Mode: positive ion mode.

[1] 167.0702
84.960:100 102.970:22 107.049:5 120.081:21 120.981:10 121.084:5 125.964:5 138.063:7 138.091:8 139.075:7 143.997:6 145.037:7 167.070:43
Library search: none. No formula scored well. RT = 88 s

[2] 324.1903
60.056:4 63.044:2 70.065:13[C4H8N+] 72.023:2 72.081:14[C4H10N+] 84.044:3[C4H6NO+] 84.081:15[C5H10N+] 86.097:21[C5H12N+] 110.071:3[C5H8N3+] 112.037:3[C3H7NNaO2+] 116.071:2[C5H10NO2+] 120.081:3[C8H10N+] 129.102:8[C6H13N2O+] 130.086:4[C6H12NO2+] 136.076:3[C8H10NO+] 140.068:3[C5H11NNaO2+] 154.084:10[C6H13NNaO2+] 162.055:3[C9H8NO2+] 165.102:5[C9H13N2O+] 177.054:9[C10H9O3+] 180.835:2 211.106:50[C8H16N2NaO3+] 225.121:23[C9H18N2NaO3+ (C5H9NO lost)] 232.235:2 239.275:2 241.009:2 250.142:2[C12H21NNaO3+ (C2H6N2O lost)] 306.208:4 324.188:100[C14H27N3NaO4+ (precursor)]
Ion C14H27N3NaO4+, likely [M+Na]+ of C14H27N3O4; structure open. Confidence 0.78. RT = 125 s

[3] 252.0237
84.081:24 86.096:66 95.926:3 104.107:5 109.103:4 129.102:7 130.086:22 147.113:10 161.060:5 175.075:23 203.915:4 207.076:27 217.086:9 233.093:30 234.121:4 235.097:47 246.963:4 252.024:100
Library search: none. No formula scored well. RT = 96 s

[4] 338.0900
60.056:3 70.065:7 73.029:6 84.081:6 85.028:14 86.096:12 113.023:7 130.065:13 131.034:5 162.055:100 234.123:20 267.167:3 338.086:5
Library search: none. Ranked ion formulas (unconfirmed): C15H17ClN3O4+ 0.23. By mass alone: 130.065 C9H8N+, 113.023 C5H5O3+, 86.096 C5H12N+, 85.028 C4H5O2+, 84.081 C5H10N+, 73.029 C3H5O2+, 70.065 C4H8N+. RT = 123 s

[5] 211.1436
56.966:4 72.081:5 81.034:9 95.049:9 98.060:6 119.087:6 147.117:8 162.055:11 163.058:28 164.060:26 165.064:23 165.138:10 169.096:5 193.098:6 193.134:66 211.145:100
Composition C11H19N2O2+; not identified further. RT = 104 s

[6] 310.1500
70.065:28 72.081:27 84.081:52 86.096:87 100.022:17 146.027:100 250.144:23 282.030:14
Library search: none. Ranked ion formulas (unconfirmed): C13H28NO3S2+ 0.21. By mass alone: 86.096 C5H12N+, 84.081 C5H10N+, 72.081 C4H10N+, 70.065 C4H8N+. Commonly read as 86.096 (leucine or isoleucine immonium), 84.081 (lysine or pipecolate immonium), 70.065 (proline immonium), though other structures fit. RT = 68 s

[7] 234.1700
56.965:6 62.060:19[C2H8NO+] 70.065:8[C4H8N+] 74.060:21[C3H8NO+] 84.960:45 86.096:22[C5H12N+] 95.085:7[C7H11+] 102.970:7 114.854:5 120.081:7[C8H10N+] 132.065:12[C5H10NO3+] 132.102:6[C6H14NO2+] 136.075:7[C8H10NO+ (C3H14O3 lost)] 156.138:96[C9H18NO+ (C2H6O3 lost)] 174.149:100[C9H20NO2+ (C2H4O2 lost)] 189.043:40 207.054:12 216.160:43[C11H22NO3+ (H2O lost)] 217.039:6 234.170:52[C11H24NO4+ (precursor)]
Ion C11H24NO4+, likely [M+H]+ of C11H23NO4; structure open. Confidence 0.76. RT = 114 s

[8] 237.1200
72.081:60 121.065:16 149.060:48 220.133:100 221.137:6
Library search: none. No formula scored well. By mass alone: 72.081 C4H10N+. RT = 51 s

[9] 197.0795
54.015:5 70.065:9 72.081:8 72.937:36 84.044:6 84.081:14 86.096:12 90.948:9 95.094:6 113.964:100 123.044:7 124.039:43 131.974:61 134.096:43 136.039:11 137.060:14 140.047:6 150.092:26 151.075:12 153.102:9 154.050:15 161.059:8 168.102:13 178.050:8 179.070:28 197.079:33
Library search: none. No formula scored well. Precursor loses H2O to 179.070, CH2O2 to 151.075, C2H4O2 to 137.060. By mass alone: 154.050 C7H8NO3+, 151.075 C9H11O2+, 134.096 C9H12N+, 124.039 C6H6NO2+, 123.044 C7H7O2+. RT = 70 s

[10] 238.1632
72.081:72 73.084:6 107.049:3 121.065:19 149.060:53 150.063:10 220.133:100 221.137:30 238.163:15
Ion C13H21N2O2+, likely [M+H]+ of C13H20N2O2; structure open. The selected precursor is its M+1 isotope peak. Confidence 0.91. RT = 50 s

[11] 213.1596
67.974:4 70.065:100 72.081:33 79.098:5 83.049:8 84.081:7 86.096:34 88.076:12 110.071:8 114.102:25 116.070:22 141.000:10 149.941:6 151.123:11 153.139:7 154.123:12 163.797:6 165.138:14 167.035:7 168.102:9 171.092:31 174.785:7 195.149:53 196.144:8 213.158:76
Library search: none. Ranked ion formulas (unconfirmed): C11H21N2O2+ 0.90. If C11H21N2O2+: fragment formulas: 195.149 C11H19N2O+, 168.102 C9H14NO2+, 165.138 C10H17N2+, 154.123 C9H16NO+, 153.139 C9H17N2+, 151.123 C9H15N2+, 116.070 C5H10NO2+, 88.076 C4H10NO+, 86.096 C5H12N+, 84.081 C5H10N+, 83.049 C5H7O+, 72.081 C4H10N+, 70.065 C4H8N+. Precursor loses H2O to 195.149. RT = 66 s

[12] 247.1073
70.065:100[C4H8N+] 72.081:19[C4H10N+] 84.081:23[C5H10N+] 86.096:49 92.997:5 105.129:5 116.071:7[C5H10NO2+] 120.081:12[C8H10N+] 129.102:24 130.087:8 132.101:6 134.081:5 147.112:9 156.081:10[C11H10N+ (C2H5NO3 lost)] 158.060:11[C10H8NO+ (C3H7NO2 lost)] 171.036:6 200.071:7[C12H10NO2+ (CH5NO lost)] 201.102:21[C12H13N2O+ (CH2O2 lost)] 201.122:10 202.086:6[C12H12NO2+ (CH3NO lost)] 247.108:28[C13H15N2O3+ (precursor)]
Ion C13H15N2O3+, likely [M+H]+ of C13H14N2O3; structure open. A better scan would help confirm this. Confidence 0.77. RT = 59 s

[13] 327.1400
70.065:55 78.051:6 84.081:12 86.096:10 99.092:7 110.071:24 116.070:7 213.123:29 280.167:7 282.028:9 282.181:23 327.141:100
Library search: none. No formula scored well. By mass alone: 116.070 C5H10NO2+, 110.071 C5H8N3+, 99.092 C5H11N2+, 86.096 C5H12N+, 84.081 C5H10N+, 70.065 C4H8N+. Commonly read as 110.071 (histidine immonium), 86.096 (leucine or isoleucine immonium), 84.081 (lysine or pipecolate immonium), though other structures fit. RT = 71 s

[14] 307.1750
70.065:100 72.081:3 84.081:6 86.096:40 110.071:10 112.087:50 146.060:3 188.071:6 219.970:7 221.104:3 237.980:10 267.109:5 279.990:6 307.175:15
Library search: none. No formula scored well. By mass alone: 112.087 C5H10N3+, 110.071 C5H8N3+, 86.096 C5H12N+, 84.081 C5H10N+, 70.065 C4H8N+. Commonly read as 86.096 (leucine or isoleucine immonium), 70.065 (proline immonium), though other structures fit. RT = 112 s

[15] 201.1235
56.050:3 60.045:19[C2H6NO+] 63.002:3 65.005:4 69.070:7[C5H9+] 70.066:7[C4H8N+] 72.081:22[C4H10N+] 74.060:15[C3H8NO+] 84.044:7[C4H6NO+] 84.081:4[C5H10N+] 86.096:100[C5H12N+] 87.055:9[C3H7N2O+] 128.107:8[C7H14NO+ (C2H3NO2 lost)] 138.091:7[C8H12NO+ (CH5NO2 lost)] 155.975:8 156.102:9[C8H14NO2+ (CH3NO lost)] 173.129:44[C8H17N2O2+ (CO lost)] 177.956:9 183.116:4 184.134:5 201.127:18
Ion C9H17N2O3+, likely [M+H]+ of C9H16N2O3; structure open. Likely class: Carboxylic acids and derivatives. Confidence 0.85. RT = 118 s.
Chance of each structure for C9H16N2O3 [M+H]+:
  Cyclo-(Ile-Ser), CCC(C)C1NC(=O)C(CO)NC1=O, p=0.26
  CC(C)CC1N=C(O)C(CO)N=C1O, p=0.19
  none of these, p=0.55

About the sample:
Organism: Homo sapiens
Instrument: Q Exactive
Preparation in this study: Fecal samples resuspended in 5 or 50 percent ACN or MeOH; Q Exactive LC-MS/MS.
Material: feces
Extract: 50% acetonitrile
Dataset: Fecal characterization test dataset
MassIVE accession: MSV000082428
